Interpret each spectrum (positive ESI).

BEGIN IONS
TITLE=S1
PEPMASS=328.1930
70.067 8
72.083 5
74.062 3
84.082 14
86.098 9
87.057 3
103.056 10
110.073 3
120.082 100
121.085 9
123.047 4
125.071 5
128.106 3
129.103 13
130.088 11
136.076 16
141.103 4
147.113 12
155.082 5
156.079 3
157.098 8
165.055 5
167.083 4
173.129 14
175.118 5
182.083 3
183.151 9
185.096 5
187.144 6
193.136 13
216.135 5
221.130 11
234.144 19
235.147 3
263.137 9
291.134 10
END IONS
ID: No formula scored well. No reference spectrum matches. tR 146 s.

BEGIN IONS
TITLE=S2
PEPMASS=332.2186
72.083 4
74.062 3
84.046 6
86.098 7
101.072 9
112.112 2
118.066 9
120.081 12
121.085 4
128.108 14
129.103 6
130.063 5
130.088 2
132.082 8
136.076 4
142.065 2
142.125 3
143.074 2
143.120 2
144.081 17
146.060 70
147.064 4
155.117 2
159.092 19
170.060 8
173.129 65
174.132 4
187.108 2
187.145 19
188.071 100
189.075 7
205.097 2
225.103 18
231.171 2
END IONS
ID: Assigned ions: 187.145 C9H19N2O2+, 173.129 C8H17N2O2+, 159.092 C10H11N2+, 146.060 C9H8NO+. Ion formula probably C15H30N3O5+. (p = 0.69). tR 148 s.

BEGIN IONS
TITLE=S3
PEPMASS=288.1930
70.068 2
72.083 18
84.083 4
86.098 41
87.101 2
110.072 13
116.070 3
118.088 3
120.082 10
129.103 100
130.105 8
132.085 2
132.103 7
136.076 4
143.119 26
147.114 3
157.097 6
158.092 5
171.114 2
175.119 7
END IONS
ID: Ion C13H26N3O4+, likely [M+H]+ of C13H25N3O4; structure open. A better scan would help confirm this. (p = 0.82). tR 149 s.
Candidates for C13H25N3O4 [M+H]+, with the chance of each: Gly-Val-Ile, CCC(C)C(NC(=O)C(NC(=O)CN)C(C)C)C(=O)O, p=8%; Gly-Val-Leu, CC(C)CC(NC(=O)C(NC(=O)CN)C(C)C)C(=O)O, p=5%; other, p=87%

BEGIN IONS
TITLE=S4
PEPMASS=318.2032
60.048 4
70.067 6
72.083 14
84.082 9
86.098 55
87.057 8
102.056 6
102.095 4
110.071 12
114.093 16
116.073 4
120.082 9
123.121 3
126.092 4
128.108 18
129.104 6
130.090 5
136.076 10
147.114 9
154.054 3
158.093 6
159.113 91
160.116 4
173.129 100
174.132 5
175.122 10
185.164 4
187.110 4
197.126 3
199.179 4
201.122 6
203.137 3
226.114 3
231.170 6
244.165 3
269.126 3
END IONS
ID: Peaks explained: 173.129 C8H17N2O2+, 159.113 C7H15N2O2+. Tentatively Ser-Val-Leu, CC(C)CC(NC(=O)C(NC(=O)C(N)CO)C(C)C)C(=O)O or a related isomer (C14H27N3O5, [M+H]+). Class: Carboxylic acids and derivatives. (p = 0.51). tR 150 s.
Candidates for C14H27N3O5 [M+H]+, with the chance of each: Ser-Val-Ile, CCC(C)C(NC(=O)C(NC(=O)C(N)CO)C(C)C)C(=O)O, p=20%; Ser-Val-Leu, CC(C)CC(NC(=O)C(NC(=O)C(N)CO)C(C)C)C(=O)O, p=15%; Ser-Leu-Val, CC(C)CC(NC(=O)C(N)CO)C(=O)NC(C(=O)O)C(C)C, p=7%; other, p=58%

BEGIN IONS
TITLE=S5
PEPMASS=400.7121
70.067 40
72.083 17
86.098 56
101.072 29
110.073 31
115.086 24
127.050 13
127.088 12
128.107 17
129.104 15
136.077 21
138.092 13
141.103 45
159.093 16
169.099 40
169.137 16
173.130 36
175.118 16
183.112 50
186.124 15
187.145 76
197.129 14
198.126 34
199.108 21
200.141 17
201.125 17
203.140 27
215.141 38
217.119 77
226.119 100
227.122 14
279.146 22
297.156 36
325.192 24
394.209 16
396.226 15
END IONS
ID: Low-mass fragments fit 141.103 C7H13N2O+, 138.092 C8H12NO+, 127.050 C5H7N2O2+, 115.086 C5H11N2O+, 101.072 C4H9N2O+. No formula scored well. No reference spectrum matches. tR 152 s.

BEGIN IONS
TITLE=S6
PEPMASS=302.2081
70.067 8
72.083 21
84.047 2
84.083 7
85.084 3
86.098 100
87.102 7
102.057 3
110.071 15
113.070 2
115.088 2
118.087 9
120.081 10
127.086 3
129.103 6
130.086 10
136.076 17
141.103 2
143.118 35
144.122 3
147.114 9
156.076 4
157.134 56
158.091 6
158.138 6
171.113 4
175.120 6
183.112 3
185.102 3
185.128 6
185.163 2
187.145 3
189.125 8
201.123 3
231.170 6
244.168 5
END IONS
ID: Fragment formulas: 157.134 C8H17N2O+, 143.118 C7H15N2O+. Ion C14H28N3O4+, likely [M+H]+ of C14H27N3O4; structure open. (p = 0.95). tR 154 s.
Candidates for C14H27N3O4 [M+H]+, with the chance of each: Ala-Ile-Val, CCC(C)C(NC(=O)C(C)N)C(=O)NC(C(=O)O)C(C)C, p=8%; Ala-Val-Ile, CCC(C)C(NC(=O)C(NC(=O)C(C)N)C(C)C)C(=O)O, p=7%; other, p=85%

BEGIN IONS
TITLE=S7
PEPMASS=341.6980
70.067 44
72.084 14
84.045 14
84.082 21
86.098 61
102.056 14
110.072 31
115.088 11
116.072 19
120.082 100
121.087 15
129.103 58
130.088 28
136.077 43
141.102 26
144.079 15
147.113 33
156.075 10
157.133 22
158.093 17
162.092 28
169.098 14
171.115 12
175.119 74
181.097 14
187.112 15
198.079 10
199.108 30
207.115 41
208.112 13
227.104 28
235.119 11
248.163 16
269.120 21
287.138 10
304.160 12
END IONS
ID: Low-mass fragments fit 130.088 C6H12NO2+, 115.088 C5H11N2O+, 102.056 C4H8NO2+, 84.045 C4H6NO+. No formula scored well. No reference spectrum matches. tR 154 s.

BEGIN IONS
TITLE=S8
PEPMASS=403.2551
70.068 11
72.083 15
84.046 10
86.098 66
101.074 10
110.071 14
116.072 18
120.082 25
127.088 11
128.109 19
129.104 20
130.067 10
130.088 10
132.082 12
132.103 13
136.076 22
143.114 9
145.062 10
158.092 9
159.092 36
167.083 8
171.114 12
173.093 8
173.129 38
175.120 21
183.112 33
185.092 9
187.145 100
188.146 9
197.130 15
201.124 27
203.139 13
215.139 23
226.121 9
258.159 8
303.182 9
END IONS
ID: Ion C18H35N4O6+, likely [M+H]+ of C18H34N4O6; structure open. A better scan would help confirm this. (p = 0.90). tR 155 s.

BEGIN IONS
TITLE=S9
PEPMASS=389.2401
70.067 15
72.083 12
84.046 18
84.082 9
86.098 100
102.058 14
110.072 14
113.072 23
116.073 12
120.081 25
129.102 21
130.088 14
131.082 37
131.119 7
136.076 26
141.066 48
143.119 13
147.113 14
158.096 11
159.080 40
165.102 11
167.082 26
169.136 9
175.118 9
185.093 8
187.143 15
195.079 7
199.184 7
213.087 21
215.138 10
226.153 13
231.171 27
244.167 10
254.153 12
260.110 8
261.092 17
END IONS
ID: Fragment formulas: 231.171 C11H23N2O3+, 167.082 C8H11N2O2+, 147.113 C6H15N2O2+, 141.066 C6H9N2O2+, 131.082 C5H11N2O2+, 130.088 C6H12NO2+. Ion C17H33N4O6+, likely [M+H]+ of C17H32N4O6; structure open. (p = 0.93). tR 156 s.
Candidates for C17H32N4O6 [M+H]+, with the chance of each: CC(C)CC(NC(=O)C(NC(=O)CN)C(C)O)C(=O)NC(C(=O)O)C(C)C (in silico), p=11%; CCC(C)C(NC(=O)C(NC(=O)CN)C(C)O)C(=O)NC(C(=O)O)C(C)C (in silico), p=3%; other, p=86%

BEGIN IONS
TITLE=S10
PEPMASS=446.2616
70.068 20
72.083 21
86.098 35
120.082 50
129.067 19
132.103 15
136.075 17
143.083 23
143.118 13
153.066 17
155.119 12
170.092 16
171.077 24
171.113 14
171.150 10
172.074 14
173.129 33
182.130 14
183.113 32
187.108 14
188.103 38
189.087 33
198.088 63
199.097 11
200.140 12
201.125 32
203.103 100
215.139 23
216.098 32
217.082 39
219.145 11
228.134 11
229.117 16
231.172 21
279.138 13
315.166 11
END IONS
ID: Peaks explained: 203.103 C8H15N2O4+, 198.088 C8H12N3O3+, 188.103 C7H14N3O3+. Ion formula probably C19H36N5O7+. (p = 0.55). tR 158 s.

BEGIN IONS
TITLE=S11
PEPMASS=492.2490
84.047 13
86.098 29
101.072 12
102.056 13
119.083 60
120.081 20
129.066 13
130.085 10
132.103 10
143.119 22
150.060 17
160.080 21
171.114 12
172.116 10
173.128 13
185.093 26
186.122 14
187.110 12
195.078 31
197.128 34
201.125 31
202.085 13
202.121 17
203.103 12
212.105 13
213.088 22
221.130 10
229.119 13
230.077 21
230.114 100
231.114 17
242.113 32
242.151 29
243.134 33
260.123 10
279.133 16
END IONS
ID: Fragments: 243.134 C11H19N2O4+, 230.114 C9H16N3O4+, 195.078 C9H11N2O3+, 119.083 C4H11N2O2+. Ion C20H38N5O7S+, likely [M+H]+ of C20H37N5O7S; structure open. (p = 0.87). tR 158 s.
Candidates for C20H37N5O7S [M+H]+, with the chance of each: CSCCC(NC(=O)C(CC(C)C)NC(=O)C(CCC(N)=O)NC(=O)C(N)C(C)O)C(=O)O (in silico), p=8%; CCC(C)C(NC(=O)C(CCC(N)=O)NC(=O)C(N)C(C)O)C(=O)NC(CCSC)C(=O)O (in silico), p=4%; other, p=88%

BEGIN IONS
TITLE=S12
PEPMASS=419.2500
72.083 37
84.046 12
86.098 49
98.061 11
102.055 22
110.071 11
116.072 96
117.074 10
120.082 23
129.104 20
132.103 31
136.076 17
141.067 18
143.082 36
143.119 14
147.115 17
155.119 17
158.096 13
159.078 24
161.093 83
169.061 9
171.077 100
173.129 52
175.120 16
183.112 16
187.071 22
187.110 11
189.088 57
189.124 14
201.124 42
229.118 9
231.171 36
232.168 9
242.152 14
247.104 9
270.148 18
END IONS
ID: Fragments: 171.077 C7H11N2O3+, 116.072 C5H10NO2+. Tentatively CC(C)CC(NC(=O)C(NC(=O)C(NC(=O)C(N)CO)C(C)O)C(C)C)C(=O)O or a related isomer (C18H34N4O7, [M+H]+). (p = 0.51). tR 159 s.
Candidates for C18H34N4O7 [M+H]+, with the chance of each: CC(C)CC(NC(=O)C(NC(=O)C(NC(=O)C(N)CO)C(C)O)C(C)C)C(=O)O, p=22%; CCC(C)C(NC(=O)C(NC(=O)C(NC(=O)C(N)CO)C(C)O)C(C)C)C(=O)O (in silico), p=4%; other, p=74%

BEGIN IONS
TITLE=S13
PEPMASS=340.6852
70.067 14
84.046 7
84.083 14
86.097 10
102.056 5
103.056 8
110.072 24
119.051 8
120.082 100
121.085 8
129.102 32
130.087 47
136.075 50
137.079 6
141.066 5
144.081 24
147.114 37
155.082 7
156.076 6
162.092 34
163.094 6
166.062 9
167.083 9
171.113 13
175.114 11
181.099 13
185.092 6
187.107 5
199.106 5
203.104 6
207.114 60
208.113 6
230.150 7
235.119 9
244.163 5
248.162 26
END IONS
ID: Low-mass fragments fit 130.087 C6H12NO2+, 102.056 C4H8NO2+, 86.097 C5H12N+. No formula scored well. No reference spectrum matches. tR 159 s.

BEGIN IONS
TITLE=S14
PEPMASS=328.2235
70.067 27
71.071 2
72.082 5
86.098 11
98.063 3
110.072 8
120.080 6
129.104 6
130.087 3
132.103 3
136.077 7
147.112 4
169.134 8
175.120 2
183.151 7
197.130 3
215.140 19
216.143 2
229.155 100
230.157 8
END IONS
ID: Peaks explained: 229.155 C11H21N2O3+, 215.140 C10H19N2O3+. Tentatively CCC(C)C(NC(=O)C1CCCN1C(=O)C(N)C(C)C)C(=O)O or a related isomer (C16H29N3O4, [M+H]+). (p = 0.52). tR 160 s.
Candidates for C16H29N3O4 [M+H]+, with the chance of each: CCC(C)C(NC(=O)C1CCCN1C(=O)C(N)C(C)C)C(=O)O, p=32%; Diprotin B, CC(C)CC(NC(=O)C1CCCN1C(=O)C(N)C(C)C)C(=O)O, p=21%; Ile-Pro-Val, CCC(C)C(N)C(=O)N1CCCC1C(=O)NC(C(=O)O)C(C)C, p=4%; other, p=43%

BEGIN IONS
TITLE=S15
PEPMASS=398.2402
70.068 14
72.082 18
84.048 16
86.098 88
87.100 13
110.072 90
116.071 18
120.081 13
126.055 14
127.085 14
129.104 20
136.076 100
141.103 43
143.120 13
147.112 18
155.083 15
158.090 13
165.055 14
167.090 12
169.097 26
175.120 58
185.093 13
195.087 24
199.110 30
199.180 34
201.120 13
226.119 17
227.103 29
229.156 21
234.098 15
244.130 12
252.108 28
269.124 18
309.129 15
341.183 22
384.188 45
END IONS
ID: Ion formula probably C18H32N5O5+. The call may need more than this one scan. (p = 0.62). tR 163 s.

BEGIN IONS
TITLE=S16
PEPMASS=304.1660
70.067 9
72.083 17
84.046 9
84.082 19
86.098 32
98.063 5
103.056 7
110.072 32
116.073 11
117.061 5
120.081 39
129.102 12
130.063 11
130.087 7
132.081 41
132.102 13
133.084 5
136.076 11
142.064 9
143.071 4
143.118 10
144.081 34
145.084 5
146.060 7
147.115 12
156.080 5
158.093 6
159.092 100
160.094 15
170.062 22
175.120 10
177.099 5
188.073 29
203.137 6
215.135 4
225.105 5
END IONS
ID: Peaks explained: 159.092 C10H11N2+, 144.081 C10H10N+, 132.081 C9H10N+, 110.072 C5H8N3+. Likely tryptophylvaline, CC(C)C(NC(=O)C(N)Cc1c[nH]c2ccccc12)C(=O)O or a close isomer (C16H21N3O3, [M+H]+). Class: Carboxylic acids and derivatives. (p = 0.71). tR 163 s.
Candidates for C16H21N3O3 [M+H]+, with the chance of each: tryptophylvaline, CC(C)C(NC(=O)C(N)Cc1c[nH]c2ccccc12)C(=O)O, p=71%; other, p=29%

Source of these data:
Species: Mus musculus
MS platform: impact
Method: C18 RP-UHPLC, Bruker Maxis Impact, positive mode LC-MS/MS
